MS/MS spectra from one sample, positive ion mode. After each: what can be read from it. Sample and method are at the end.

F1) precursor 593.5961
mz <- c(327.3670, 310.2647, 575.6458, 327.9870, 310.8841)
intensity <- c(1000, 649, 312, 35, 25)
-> Best ion formula, uncertain: C38H77N2O2+. This scan alone may not settle the call. Much of the strong signal is not assigned to this ion. It comes off at 62.8 min.

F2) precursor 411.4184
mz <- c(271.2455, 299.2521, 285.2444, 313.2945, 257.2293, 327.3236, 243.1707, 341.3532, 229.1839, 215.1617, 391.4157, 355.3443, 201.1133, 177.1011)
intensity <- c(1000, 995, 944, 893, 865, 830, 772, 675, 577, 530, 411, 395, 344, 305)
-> Best ion formula, uncertain: C27H55O2+. This scan alone may not settle the call. Much of the strong signal is not assigned to this ion. It comes off at 62.8 min.

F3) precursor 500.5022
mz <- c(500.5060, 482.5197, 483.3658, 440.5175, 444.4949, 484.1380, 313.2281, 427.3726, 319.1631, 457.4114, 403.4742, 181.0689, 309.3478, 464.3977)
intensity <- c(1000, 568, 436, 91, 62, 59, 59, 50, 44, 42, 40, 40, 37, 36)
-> Best ion formula, uncertain: C31H66NO3+. This scan alone may not settle the call. It comes off at 62.8 min.

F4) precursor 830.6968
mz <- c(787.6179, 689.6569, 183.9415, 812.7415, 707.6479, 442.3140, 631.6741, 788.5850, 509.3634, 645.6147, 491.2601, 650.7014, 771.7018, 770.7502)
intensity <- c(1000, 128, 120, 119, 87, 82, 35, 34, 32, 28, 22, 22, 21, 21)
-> The ion is C48H97NO7P+. This scan alone may not settle the call. Much of the strong signal is not assigned to this ion. It comes off at 62.8 min.

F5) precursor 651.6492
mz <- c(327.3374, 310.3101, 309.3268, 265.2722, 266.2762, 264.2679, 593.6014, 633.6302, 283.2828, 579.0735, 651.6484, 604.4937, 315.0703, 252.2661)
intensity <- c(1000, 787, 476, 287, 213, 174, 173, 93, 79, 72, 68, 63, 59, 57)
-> Likely inorganic or metal-containing ion. This scan alone may not settle the call. It comes off at 62.8 min.

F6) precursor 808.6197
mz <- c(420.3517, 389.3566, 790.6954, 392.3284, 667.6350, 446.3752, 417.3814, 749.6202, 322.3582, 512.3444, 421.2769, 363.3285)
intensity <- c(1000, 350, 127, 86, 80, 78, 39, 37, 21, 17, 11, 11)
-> The ion is C47H87NO7P+. Likely class: Glycerophospholipids. This scan alone may not settle the call. It comes off at 62.9 min.
Peak formulas, by exact mass: 392.3284 C21H47NO3P+; 446.3752 C25H53NO3P+

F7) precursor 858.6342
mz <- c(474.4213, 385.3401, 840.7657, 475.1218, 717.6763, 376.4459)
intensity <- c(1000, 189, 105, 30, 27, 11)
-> The ion is C51H89NO7P+. Likely class: Glycerophospholipids. This scan alone may not settle the call. It comes off at 62.9 min.

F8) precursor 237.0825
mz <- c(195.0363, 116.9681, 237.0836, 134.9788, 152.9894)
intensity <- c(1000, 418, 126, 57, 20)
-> Reads as calcium adduct ion (CaC8H21O3S+). It comes off at 63.1 min.

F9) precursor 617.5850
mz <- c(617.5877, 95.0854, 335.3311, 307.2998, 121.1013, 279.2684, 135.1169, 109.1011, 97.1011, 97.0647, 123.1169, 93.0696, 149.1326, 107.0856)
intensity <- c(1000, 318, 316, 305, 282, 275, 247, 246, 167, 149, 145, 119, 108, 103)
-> Best ion formula, uncertain: C41H77O3+. This scan alone may not settle the call. It comes off at 63.2 min.
Peak formulas, by exact mass: 93.0696 C7H9+; 95.0854 C7H11+; 97.0647 C6H9O+; 97.1011 C7H13+; 107.0856 C8H11+; 109.1011 C8H13+; 121.1013 C9H13+; 123.1169 C9H15+; 135.1169 C10H15+; 149.1326 C11H17+; 279.2684 C19H35O+; 307.2998 C21H39O+; 335.3311 C23H43O+; 617.5877 precursor

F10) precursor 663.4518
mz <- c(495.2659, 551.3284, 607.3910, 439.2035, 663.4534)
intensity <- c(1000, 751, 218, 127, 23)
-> [M+H]+ of C42H63O4P; probably Tris(2,4-di-tert-butylphenyl)phosphate, CC(C)(C)c1ccc(OP(=O)(Oc2ccc(C(C)(C)C)cc2C(C)(C)C)Oc2ccc(C(C)(C)C)cc2C(C)(C)C)c(C(C)(C)C)c1 or a near isomer. Likely class: Organic phosphoric acids and derivatives. It comes off at 63.2 min.
Structure candidates for C42H63O4P [M+H]+, most likely first: 0.40 Tris(2,4-di-tert-butylphenyl)phosphate, CC(C)(C)c1ccc(OP(=O)(Oc2ccc(C(C)(C)C)cc2C(C)(C)C)Oc2ccc(C(C)(C)C)cc2C(C)(C)C)c(C(C)(C)C)c1; 0.04 tris(3,5-ditert-butylphenyl) phosphate, CC(C)(C)c1cc(OP(=O)(Oc2cc(C(C)(C)C)cc(C(C)(C)C)c2)Oc2cc(C(C)(C)C)cc(C(C)(C)C)c2)cc(C(C)(C)C)c1; 0.56 none of these
Peak formulas, by exact mass: 439.2035 C26H32O4P+; 495.2659 C30H40O4P+ (C12H24 lost); 551.3284 C34H48O4P+ (C8H16 lost); 607.3910 C38H56O4P+ (C4H8 lost); 663.4534 precursor

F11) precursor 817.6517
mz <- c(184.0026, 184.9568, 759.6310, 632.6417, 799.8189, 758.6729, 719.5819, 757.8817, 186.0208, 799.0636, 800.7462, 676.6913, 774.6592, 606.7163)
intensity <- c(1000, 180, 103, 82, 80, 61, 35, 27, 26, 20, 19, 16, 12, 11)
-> Best ion formula, uncertain: C48H90NaO8+. Another ion of the same compound would help confirm this. Much of the strong signal is not assigned to this ion. It comes off at 63.2 min.

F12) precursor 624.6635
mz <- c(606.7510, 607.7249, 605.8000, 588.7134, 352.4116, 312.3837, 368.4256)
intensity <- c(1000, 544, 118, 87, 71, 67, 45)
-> The ion is C41H86NO2+. This scan alone may not settle the call. It comes off at 63.3 min.

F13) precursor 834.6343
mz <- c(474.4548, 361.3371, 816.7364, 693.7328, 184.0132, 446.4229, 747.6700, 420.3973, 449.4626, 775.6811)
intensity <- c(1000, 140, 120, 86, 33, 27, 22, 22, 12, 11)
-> The ion is C49H89NO7P+. Likely class: Glycerophospholipids. This scan alone may not settle the call. It comes off at 63.3 min.

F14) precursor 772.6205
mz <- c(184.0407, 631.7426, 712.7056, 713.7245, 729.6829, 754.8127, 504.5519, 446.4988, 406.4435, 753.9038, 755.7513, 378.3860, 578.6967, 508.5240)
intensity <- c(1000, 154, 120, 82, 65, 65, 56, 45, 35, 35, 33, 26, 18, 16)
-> Best ion formula, uncertain: C44H87NO7P+. This scan alone may not settle the call. It comes off at 63.4 min.

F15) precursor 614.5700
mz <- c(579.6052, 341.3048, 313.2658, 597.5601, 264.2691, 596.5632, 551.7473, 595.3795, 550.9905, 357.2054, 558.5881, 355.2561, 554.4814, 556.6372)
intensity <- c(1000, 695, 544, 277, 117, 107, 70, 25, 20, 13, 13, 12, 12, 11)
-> Best ion formula, uncertain: C37H76NO5+. Much of the strong signal is not assigned to this ion. It comes off at 63.4 min.

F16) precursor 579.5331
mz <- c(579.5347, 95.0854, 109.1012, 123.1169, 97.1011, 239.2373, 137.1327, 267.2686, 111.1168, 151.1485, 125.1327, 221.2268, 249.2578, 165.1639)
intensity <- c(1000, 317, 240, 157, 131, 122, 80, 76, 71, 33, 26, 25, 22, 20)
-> Best ion formula, uncertain: C37H71O4+. It comes off at 63.4 min.
Peak formulas, by exact mass: 95.0854 C7H11+; 97.1011 C7H13+; 109.1012 C8H13+; 111.1168 C8H15+; 123.1169 C9H15+; 125.1327 C9H17+; 137.1327 C10H17+; 151.1485 C11H19+; 165.1639 C12H21+; 221.2268 C16H29+; 239.2373 C16H31O+; 249.2578 C18H33+; 267.2686 C18H35O+; 579.5347 precursor

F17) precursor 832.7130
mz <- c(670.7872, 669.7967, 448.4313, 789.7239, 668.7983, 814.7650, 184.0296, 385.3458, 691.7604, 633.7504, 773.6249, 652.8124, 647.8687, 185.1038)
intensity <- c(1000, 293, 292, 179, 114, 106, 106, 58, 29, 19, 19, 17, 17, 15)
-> Best ion formula, uncertain: C48H96NO9+. What was isolated is the M+2 isotope of that ion. It comes off at 63.5 min.

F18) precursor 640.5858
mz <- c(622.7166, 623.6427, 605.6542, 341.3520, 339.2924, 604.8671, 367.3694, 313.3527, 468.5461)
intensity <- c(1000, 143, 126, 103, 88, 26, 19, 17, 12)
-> Likely inorganic or metal-containing ion. It comes off at 63.5 min.

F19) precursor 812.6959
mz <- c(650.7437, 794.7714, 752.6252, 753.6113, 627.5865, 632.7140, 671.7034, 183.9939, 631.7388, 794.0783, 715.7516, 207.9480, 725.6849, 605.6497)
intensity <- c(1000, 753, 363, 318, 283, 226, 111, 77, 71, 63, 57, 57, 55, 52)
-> Best ion formula, uncertain: C48H94NO8+. Much of the strong signal is not assigned to this ion. It comes off at 63.6 min.

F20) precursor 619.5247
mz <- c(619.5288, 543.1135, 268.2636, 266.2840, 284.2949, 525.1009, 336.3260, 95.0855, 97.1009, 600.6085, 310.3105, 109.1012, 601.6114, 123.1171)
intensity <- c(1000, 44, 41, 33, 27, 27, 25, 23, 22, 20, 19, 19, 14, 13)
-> Best ion formula, uncertain: C37H72NaO5+. It comes off at 63.6 min.

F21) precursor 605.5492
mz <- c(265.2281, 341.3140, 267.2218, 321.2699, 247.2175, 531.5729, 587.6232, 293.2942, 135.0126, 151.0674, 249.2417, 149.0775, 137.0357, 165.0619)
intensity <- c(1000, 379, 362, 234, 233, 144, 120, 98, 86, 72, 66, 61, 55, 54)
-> The ion is C39H73O4+. This scan alone may not settle the call. It comes off at 63.6 min.

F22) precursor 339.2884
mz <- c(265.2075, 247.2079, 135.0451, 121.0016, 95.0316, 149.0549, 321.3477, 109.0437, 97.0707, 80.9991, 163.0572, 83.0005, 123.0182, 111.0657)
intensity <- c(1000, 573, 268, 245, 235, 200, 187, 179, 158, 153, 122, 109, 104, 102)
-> Best ion formula, uncertain: C21H39O3+. This scan alone may not settle the call. Much of the strong signal is not assigned to this ion. It comes off at 63.7 min.

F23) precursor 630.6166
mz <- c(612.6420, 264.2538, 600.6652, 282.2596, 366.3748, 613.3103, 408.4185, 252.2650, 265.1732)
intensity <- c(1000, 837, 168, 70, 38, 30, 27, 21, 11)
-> Best ion formula, uncertain: C42H80NO2+. This scan alone may not settle the call. Much of the strong signal is not assigned to this ion. It comes off at 63.8 min.

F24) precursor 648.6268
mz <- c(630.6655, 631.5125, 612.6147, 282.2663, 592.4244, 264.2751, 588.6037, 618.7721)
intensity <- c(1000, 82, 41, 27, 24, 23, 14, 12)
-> Best ion formula, uncertain: C42H82NO3+. Much of the strong signal is not assigned to this ion. It comes off at 63.8 min.

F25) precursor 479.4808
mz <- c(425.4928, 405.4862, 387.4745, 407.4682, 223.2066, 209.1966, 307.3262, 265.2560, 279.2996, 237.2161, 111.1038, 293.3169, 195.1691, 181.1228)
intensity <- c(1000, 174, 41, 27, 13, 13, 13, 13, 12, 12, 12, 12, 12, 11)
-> Best ion formula, uncertain: C32H63O2+. This scan alone may not settle the call. Much of the strong signal is not assigned to this ion. It comes off at 63.9 min.

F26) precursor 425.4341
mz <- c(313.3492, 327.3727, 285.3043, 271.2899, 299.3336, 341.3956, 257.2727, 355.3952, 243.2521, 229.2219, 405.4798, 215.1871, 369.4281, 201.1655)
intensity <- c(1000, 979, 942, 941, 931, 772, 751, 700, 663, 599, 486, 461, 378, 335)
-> Likely formula C28H56O2 ([M+H]+, ion C28H57O2+). Much of the strong signal is not assigned to this ion. It comes off at 63.9 min.

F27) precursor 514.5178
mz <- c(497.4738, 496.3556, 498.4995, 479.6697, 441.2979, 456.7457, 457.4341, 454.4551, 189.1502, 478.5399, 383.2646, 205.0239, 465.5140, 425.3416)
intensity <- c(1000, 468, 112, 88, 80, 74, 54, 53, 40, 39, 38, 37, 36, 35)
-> Best ion formula, uncertain: C32H68NO3+. This scan alone may not settle the call. Much of the strong signal is not assigned to this ion. It comes off at 63.9 min.

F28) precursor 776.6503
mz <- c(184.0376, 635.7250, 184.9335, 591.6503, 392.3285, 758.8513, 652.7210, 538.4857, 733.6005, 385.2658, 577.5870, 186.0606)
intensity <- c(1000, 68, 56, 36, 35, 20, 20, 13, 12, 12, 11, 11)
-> A weak lead: PC O-36:0, C44H90NO7P, [M+H]+. It comes off at 64.0 min.
Peak formulas, by exact mass: 184.0376 C4H11NO5P+

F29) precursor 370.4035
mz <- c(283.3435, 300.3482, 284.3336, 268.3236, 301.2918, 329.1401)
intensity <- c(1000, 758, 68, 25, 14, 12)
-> The ion is C24H52NO+. This scan alone may not settle the call. Much of the strong signal is not assigned to this ion. It comes off at 64.0 min.

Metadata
Species: Homo sapiens
MS platform: LTQ Orbitrap Velos
Sample metadata: time: 12 hours; material: Calu-3 2B4 cells; treatment: MERS-CoV delta16 mutant infection; method: lipidomics, positive mode
Project: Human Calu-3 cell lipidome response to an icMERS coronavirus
